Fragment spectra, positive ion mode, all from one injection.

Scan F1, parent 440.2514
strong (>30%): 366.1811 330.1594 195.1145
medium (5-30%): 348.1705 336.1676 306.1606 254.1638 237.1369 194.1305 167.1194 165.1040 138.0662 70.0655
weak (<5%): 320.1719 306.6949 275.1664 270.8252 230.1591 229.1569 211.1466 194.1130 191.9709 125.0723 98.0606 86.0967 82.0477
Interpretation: Composition C20H34N5O6+; not identified further. A better scan would help confirm this. Retention time: 4.1 min.

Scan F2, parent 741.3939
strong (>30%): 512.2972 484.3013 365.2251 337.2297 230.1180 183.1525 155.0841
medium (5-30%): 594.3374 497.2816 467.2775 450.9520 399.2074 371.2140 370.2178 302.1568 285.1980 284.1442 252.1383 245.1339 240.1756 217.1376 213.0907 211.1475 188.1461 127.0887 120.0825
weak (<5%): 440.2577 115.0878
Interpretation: C36H53N8O9+; most likely C36H52N8O9 as [M+H]+. No structure assigned. Retention time: 4.2 min.
Chance of each structure for C36H52N8O9 [M+H]+: CCC(C)C(NC(=O)C1CCCN1C(=O)CNC(=O)C1CCCN1C(=O)C(N)Cc1ccccc1)C(=O)N1CCCC1C(=O)NC(CC(N)=O)C(=O)O: 47%; not listed: 53%
Annotated peaks: m/z 211.1475 C16H19+; m/z 213.0907 C14H13O2+; m/z 230.1180 C14H16NO2+; m/z 240.1756 C17H22N+; m/z 252.1383 C17H18NO+; m/z 337.2297 C11H29N8O4+

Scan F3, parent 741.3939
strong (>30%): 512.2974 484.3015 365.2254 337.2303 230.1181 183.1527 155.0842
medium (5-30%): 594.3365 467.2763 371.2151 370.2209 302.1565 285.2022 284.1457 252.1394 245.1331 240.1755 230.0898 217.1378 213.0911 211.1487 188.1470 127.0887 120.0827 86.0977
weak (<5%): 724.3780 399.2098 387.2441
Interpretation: C36H53N8O9+; most likely C36H52N8O9 as [M+H]+. No structure assigned. Retention time: 4.2 min.
Chance of each structure for C36H52N8O9 [M+H]+: CCC(C)C(NC(=O)C1CCCN1C(=O)CNC(=O)C1CCCN1C(=O)C(N)Cc1ccccc1)C(=O)N1CCCC1C(=O)NC(CC(N)=O)C(=O)O: 47%; not listed: 53%
Annotated peaks: m/z 211.1487 C16H19+; m/z 213.0911 C14H13O2+; m/z 230.1181 C14H16NO2+; m/z 240.1755 C17H22N+; m/z 245.1331 C19H17+; m/z 252.1394 C17H18NO+; m/z 285.2022 C12H25N6O2+; m/z 337.2303 C11H29N8O4+; m/z 594.3365 C30H48N3O9+ loss of C6H5N5

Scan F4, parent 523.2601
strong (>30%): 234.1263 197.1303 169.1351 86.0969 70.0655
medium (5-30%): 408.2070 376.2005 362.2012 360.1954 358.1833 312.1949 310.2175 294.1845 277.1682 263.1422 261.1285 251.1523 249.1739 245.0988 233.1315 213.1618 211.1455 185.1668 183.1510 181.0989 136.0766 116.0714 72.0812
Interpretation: Low-mass fragments fit 116.0714 C5H10NO2+, 86.0969 C5H12N+, 72.0812 C4H10N+, 70.0655 C4H8N+. Commonly read as 86.0969 (leucine or isoleucine immonium), 70.0655 (proline immonium), though other structures fit. Retention time: 4.3 min.

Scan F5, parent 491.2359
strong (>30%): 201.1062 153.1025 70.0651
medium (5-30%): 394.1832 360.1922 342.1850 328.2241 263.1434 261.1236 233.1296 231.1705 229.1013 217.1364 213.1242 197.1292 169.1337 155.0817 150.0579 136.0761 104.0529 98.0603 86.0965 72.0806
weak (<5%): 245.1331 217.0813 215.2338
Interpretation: Tentative composition C21H39N4O5S2+. Retention time: 4.4 min.
Chance of each structure for C21H38N4O5S2 [M+H]+: CCC(C)C(NC(=O)C(CCSC)NC(=O)C1CCCN1)C(=O)NC(CCSC)C(=O)O (in silico): 5%; CCC(C)C(NC(=O)C(CCSC)NC(=O)C(CCSC)NC(=O)C1CCCN1)C(=O)O (in silico): 3%; CSCCC(NC(=O)C(CC(C)C)NC(=O)C(CCSC)NC(=O)C1CCCN1)C(=O)O (in silico): 3%; not listed: 89%
Annotated peaks: m/z 70.0651 C4H8N+; m/z 72.0806 C4H10N+; m/z 86.0965 C5H12N+; m/z 98.0603 C5H8NO+; m/z 104.0529 C4H10NS+; m/z 136.0761 C8H10NO+; m/z 150.0579 C5H12NO2S+; m/z 153.1025 C8H13N2O+; m/z 155.0817 C7H11N2O2+; m/z 169.1337 C9H17N2O+; m/z 197.1292 C10H17N2O2+; m/z 201.1062 C9H17N2OS+; m/z 213.1242 C10H17N2O3+; m/z 217.1364 C10H21N2OS+; m/z 231.1705 C11H23N2O3+; m/z 233.1296 C13H17N2O2+; m/z 245.1331 C19H17+; m/z 261.1236 C14H17N2O3+; m/z 328.2241 C16H30N3O4+ loss of C5H9NOS2; m/z 342.1850 C16H28N3O3S+ loss of C5H11NO2S; m/z 394.1832 C16H32N3O4S2+ loss of C5H7NO

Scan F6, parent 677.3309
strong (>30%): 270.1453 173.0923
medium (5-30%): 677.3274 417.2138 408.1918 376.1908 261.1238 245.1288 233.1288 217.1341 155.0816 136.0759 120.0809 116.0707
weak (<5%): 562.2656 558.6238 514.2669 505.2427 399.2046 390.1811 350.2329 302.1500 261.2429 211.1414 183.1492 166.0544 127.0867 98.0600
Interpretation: [M+H]+ of C35H44N6O8; probably NC(Cc1ccc(O)cc1)C(=O)N1CCCC1C(=O)NC(Cc1ccccc1)C(=O)N1CCCC1C(=O)NCC(=O)N1CCCC1C(=O)O or a near isomer. Likely class: Carboxylic acids and derivatives. Retention time: 4.4 min.
Chance of each structure for C35H44N6O8 [M+H]+: NC(Cc1ccc(O)cc1)C(=O)N1CCCC1C(=O)NC(Cc1ccccc1)C(=O)N1CCCC1C(=O)NCC(=O)N1CCCC1C(=O)O: 72%; not listed: 28%
Annotated peaks: m/z 116.0707 C5H10NO2+; m/z 120.0809 C8H10N+; m/z 127.0867 C6H11N2O+; m/z 136.0759 C8H10NO+; m/z 155.0816 C7H11N2O2+; m/z 173.0923 C7H13N2O3+; m/z 183.1492 C10H19N2O+; m/z 217.1341 C13H17N2O+; m/z 233.1288 C13H17N2O2+; m/z 245.1288 C14H17N2O2+; m/z 261.1238 C14H17N2O3+; m/z 270.1453 C12H20N3O4+; m/z 376.1908 C24H26NO3+; m/z 390.1811 C23H24N3O3+; m/z 408.1918 C23H26N3O4+; m/z 417.2138 C21H29N4O5+; m/z 677.3274 precursor

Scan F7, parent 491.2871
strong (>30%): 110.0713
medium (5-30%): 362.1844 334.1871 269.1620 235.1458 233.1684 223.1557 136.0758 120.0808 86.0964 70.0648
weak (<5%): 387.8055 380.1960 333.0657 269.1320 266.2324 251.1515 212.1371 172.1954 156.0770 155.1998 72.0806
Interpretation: C25H39N4O6+; most likely C25H38N4O6 as [M+H]+. No structure assigned. A better scan would help confirm this. Retention time: 4.4 min.
Annotated peaks: m/z 70.0648 C4H8N+; m/z 72.0806 C4H10N+; m/z 86.0964 C5H12N+; m/z 110.0713 C5H8N3+; m/z 120.0808 C8H10N+; m/z 136.0758 C8H10NO+; m/z 156.0770 C6H10N3O2+; m/z 223.1557 C11H19N4O+; m/z 269.1320 C21H17+; m/z 362.1844 C19H26N2O5+•; m/z 380.1960 C22H26N3O3+ loss of C3H13NO3

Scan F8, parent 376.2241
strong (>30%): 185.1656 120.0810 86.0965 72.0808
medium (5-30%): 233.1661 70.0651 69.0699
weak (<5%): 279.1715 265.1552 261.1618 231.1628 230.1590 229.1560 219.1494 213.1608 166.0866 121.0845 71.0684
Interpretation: Tentative composition C20H30N3O4+. Retention time: 4.5 min.
Annotated peaks: m/z 69.0699 C5H9+; m/z 70.0651 C4H8N+; m/z 72.0808 C4H10N+; m/z 86.0965 C5H12N+; m/z 120.0810 C8H10N+; m/z 185.1656 C10H21N2O+ loss of C10H9NO3

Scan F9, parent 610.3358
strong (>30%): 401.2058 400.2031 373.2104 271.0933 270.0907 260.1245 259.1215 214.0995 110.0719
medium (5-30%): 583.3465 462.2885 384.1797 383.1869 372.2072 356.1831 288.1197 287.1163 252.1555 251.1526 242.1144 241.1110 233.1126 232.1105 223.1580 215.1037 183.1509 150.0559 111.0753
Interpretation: C31H44N7O6+; most likely C31H43N7O6 as [M+H]+. No structure assigned. A better scan would help confirm this. Retention time: 4.6 min.
Annotated peaks: m/z 110.0719 C5H8N3+; m/z 150.0559 C8H8NO2+; m/z 214.0995 C14H14O2+•; m/z 232.1105 C14H16O3+•; m/z 233.1126 C9H17N2O5+; m/z 251.1526 C14H21NO3+•; m/z 252.1555 C9H22N3O5+; m/z 259.1215 C15H17NO3+•; m/z 270.0907 C19H12NO+; m/z 372.2072 C24H26N3O+; m/z 373.2104 C19H27N5O3+•; m/z 383.1869 C23H27O5+; m/z 400.2031 C25H26N3O2+

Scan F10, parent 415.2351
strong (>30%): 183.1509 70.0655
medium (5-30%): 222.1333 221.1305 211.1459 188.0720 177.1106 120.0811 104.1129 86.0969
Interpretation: [M+H]+ of C22H30N4O4; a weak lead is CCC(C)C(NC(=O)C1CCCN1)C(=O)NC(Cc1c[nH]c2ccccc12)C(=O)O or something close to it. Retention time: 4.6 min.
Chance of each structure for C22H30N4O4 [M+H]+: CC(C)CC(NC(=O)C1CCCN1)C(=O)NC(Cc1c[nH]c2ccccc12)C(=O)O: 23%; CCC(C)C(NC(=O)C1CCCN1)C(=O)NC(Cc1c[nH]c2ccccc12)C(=O)O: 10%; not listed: 67%
Annotated peaks: m/z 70.0655 C4H8N+; m/z 86.0969 C5H12N+; m/z 120.0811 C8H10N+

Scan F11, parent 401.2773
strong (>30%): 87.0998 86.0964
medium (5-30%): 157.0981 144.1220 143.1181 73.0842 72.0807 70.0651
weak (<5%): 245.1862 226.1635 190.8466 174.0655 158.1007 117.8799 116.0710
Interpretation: C19H37N4O5+; most likely C19H36N4O5 as [M+H]+. No structure assigned. Likely class: Polypeptides. A better scan would help confirm this. Retention time: 4.6 min.
Annotated peaks: m/z 70.0651 C4H8N+; m/z 72.0807 C4H10N+; m/z 86.0964 C5H12N+; m/z 116.0710 C5H10NO2+; m/z 143.1181 C7H15N2O+; m/z 157.0981 C7H13N2O2+; m/z 174.0655 C9H8N3O+; m/z 245.1862 C12H25N2O3+ loss of C7H12N2O2

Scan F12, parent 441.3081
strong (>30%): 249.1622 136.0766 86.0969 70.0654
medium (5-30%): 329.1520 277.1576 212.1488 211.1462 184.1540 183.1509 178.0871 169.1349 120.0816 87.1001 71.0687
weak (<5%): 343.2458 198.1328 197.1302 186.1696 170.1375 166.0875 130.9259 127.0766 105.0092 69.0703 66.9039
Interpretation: C22H41N4O5+; most likely C22H40N4O5 as [M+H]+. No structure assigned. A better scan would help confirm this. Retention time: 4.6 min.
Annotated peaks: m/z 70.0654 C4H8N+; m/z 86.0969 C5H12N+; m/z 120.0816 C8H10N+; m/z 136.0766 C8H10NO+; m/z 178.0871 C10H12NO2+

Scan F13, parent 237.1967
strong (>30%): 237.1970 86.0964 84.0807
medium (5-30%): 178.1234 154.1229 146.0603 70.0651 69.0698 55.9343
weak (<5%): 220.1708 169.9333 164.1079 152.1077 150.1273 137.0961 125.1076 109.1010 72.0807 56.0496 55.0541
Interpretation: Tentative composition C14H25N2O+. A better scan would help confirm this. Retention time: 4.6 min.
Annotated peaks: m/z 69.0698 C5H9+ loss of C9H16N2O; m/z 70.0651 C4H8N+ loss of C10H17NO; m/z 72.0807 C4H10N+ loss of C10H15NO; m/z 84.0807 C5H10N+ loss of C9H15NO; m/z 86.0964 C5H12N+ loss of C9H13NO; m/z 152.1077 C9H14NO+ loss of C5H11N; m/z 154.1229 C9H16NO+ loss of C5H9N; m/z 178.1234 C11H16NO+ loss of C3H9N; m/z 237.1970 precursor

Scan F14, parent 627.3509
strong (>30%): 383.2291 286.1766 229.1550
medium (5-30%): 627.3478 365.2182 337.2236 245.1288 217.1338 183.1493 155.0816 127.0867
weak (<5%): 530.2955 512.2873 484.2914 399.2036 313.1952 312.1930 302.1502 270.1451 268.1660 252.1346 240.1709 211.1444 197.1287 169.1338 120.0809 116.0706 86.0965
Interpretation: [M+H]+ of C32H46N6O7; probably Isoleucine, L-prolyl-phenylalanyl-prolylglycyl-prolyl-, CCC(C)C(NC(=O)C1CCCN1C(=O)CNC(=O)C1CCCN1C(=O)C(Cc1ccccc1)NC(=O)C1CCCN1)C(=O)O or a near isomer. Likely class: Polypeptides. Retention time: 4.7 min.
Chance of each structure for C32H46N6O7 [M+H]+: Isoleucine, L-prolyl-phenylalanyl-prolylglycyl-prolyl-, CCC(C)C(NC(=O)C1CCCN1C(=O)CNC(=O)C1CCCN1C(=O)C(Cc1ccccc1)NC(=O)C1CCCN1)C(=O)O: 72%; CC(C)CC(NC(=O)C1CCCN1C(=O)CNC(=O)C1CCCN1C(=O)C(Cc1ccccc1)NC(=O)C1CCCN1)C(=O)O (in silico): 3%; not listed: 25%
Annotated peaks: m/z 120.0809 C8H10N+; m/z 127.0867 C6H11N2O+; m/z 155.0816 C7H11N2O2+; m/z 183.1493 C10H19N2O+; m/z 217.1338 C13H17N2O+; m/z 229.1550 C11H21N2O3+; m/z 245.1288 C14H17N2O2+; m/z 252.1346 C12H18N3O3+; m/z 270.1451 C12H20N3O4+; m/z 286.1766 C13H24N3O4+; m/z 365.2182 C18H29N4O4+; m/z 383.2291 C18H31N4O5+; m/z 399.2036 C21H27N4O4+; m/z 627.3478 precursor

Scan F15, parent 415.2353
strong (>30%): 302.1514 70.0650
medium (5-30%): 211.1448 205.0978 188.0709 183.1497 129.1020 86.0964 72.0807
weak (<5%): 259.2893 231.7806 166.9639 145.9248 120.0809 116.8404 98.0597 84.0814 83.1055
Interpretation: [M+H]+ of C22H30N4O4; a weak lead is CCC(C)C(N)C(=O)N1CCCC1C(=O)NC(Cc1c[nH]c2ccccc12)C(=O)O or something close to it. Likely class: Carboxylic acids and derivatives. Retention time: 4.7 min.
Chance of each structure for C22H30N4O4 [M+H]+: CC(C)CC(N)C(=O)N1CCCC1C(=O)NC(Cc1c[nH]c2ccccc12)C(=O)O: 17%; CCC(C)C(N)C(=O)N1CCCC1C(=O)NC(Cc1c[nH]c2ccccc12)C(=O)O: 6%; not listed: 77%
Annotated peaks: m/z 70.0650 C4H8N+; m/z 72.0807 C4H10N+; m/z 86.0964 C5H12N+; m/z 120.0809 C8H10N+; m/z 129.1020 C6H13N2O+; m/z 183.1497 C10H19N2O+; m/z 188.0709 C11H10NO2+; m/z 205.0978 C11H13N2O2+; m/z 211.1448 C11H19N2O2+

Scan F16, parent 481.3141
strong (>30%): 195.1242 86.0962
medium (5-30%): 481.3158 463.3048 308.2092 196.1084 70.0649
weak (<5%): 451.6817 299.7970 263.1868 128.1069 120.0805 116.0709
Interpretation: Low-mass fragments fit 86.0962 C5H12N+, 70.0649 C4H8N+. Commonly read as 86.0962 (leucine or isoleucine immonium), though other structures fit. Retention time: 4.7 min.

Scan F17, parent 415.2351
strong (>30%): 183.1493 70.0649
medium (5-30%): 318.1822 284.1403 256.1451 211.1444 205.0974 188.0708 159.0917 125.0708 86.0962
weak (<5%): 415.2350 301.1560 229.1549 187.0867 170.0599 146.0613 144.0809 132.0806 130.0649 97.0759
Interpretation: [M+H]+ of C22H30N4O4; a weak lead is CCC(C)C(NC(=O)C1CCCN1)C(=O)NC(Cc1c[nH]c2ccccc12)C(=O)O or something close to it. Retention time: 4.8 min.
Chance of each structure for C22H30N4O4 [M+H]+: CC(C)CC(NC(=O)C1CCCN1)C(=O)NC(Cc1c[nH]c2ccccc12)C(=O)O: 23%; CCC(C)C(NC(=O)C1CCCN1)C(=O)NC(Cc1c[nH]c2ccccc12)C(=O)O: 10%; not listed: 67%
Annotated peaks: m/z 70.0649 C4H8N+; m/z 86.0962 C5H12N+; m/z 125.0708 C6H9N2O+; m/z 159.0917 C10H11N2+; m/z 183.1493 C10H19N2O+; m/z 188.0708 C11H10NO2+; m/z 205.0974 C11H13N2O2+; m/z 211.1444 C11H19N2O2+; m/z 256.1451 C15H18N3O+ loss of C7H13NO3; m/z 284.1403 C16H18N3O2+ loss of C6H13NO2; m/z 318.1822 C17H24N3O3+ loss of C5H7NO; m/z 415.2350 precursor

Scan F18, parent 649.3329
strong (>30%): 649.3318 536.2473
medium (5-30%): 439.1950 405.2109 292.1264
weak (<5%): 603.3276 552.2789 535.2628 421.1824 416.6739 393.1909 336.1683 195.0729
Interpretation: [M+Na]+ of C32H46N6O7; probably Isoleucine, L-prolyl-phenylalanyl-prolylglycyl-prolyl-, CCC(C)C(NC(=O)C1CCCN1C(=O)CNC(=O)C1CCCN1C(=O)C(Cc1ccccc1)NC(=O)C1CCCN1)C(=O)O or a near isomer. Likely class: Polypeptides. Retention time: 4.8 min.
Chance of each structure for C32H46N6O7 [M+Na]+: Isoleucine, L-prolyl-phenylalanyl-prolylglycyl-prolyl-, CCC(C)C(NC(=O)C1CCCN1C(=O)CNC(=O)C1CCCN1C(=O)C(Cc1ccccc1)NC(=O)C1CCCN1)C(=O)O: 70%; CC(C)CC(NC(=O)C1CCCN1C(=O)CNC(=O)C1CCCN1C(=O)C(Cc1ccccc1)NC(=O)C1CCCN1)C(=O)O (in silico): 3%; not listed: 27%
Annotated peaks: m/z 536.2473 C26H35N5NaO6+ loss of C6H11NO; m/z 649.3318 precursor

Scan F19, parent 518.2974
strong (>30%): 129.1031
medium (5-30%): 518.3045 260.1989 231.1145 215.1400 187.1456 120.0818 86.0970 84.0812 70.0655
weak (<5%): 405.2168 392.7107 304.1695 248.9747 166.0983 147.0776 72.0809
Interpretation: C24H41N5NaO6+; most likely C24H41N5O6 as [M+Na]+. No structure assigned. Another ion of the same compound would help confirm this. Retention time: 4.8 min.
Annotated peaks: m/z 70.0655 C4H8N+; m/z 84.0812 C5H10N+; m/z 86.0970 C5H12N+; m/z 120.0818 C8H10N+; m/z 129.1031 C6H13N2O+; m/z 260.1989 C15H27NNaO+; m/z 304.1695 C21H22NO+

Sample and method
Organism: Burkholderia
Instrument: Orbitrap ID-X
Preparation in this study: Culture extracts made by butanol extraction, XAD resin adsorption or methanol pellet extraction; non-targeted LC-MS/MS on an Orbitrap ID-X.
Run details: extract: butanol; method: Orbitrap ID-X LC-MS/MS; medium: M20
Dataset: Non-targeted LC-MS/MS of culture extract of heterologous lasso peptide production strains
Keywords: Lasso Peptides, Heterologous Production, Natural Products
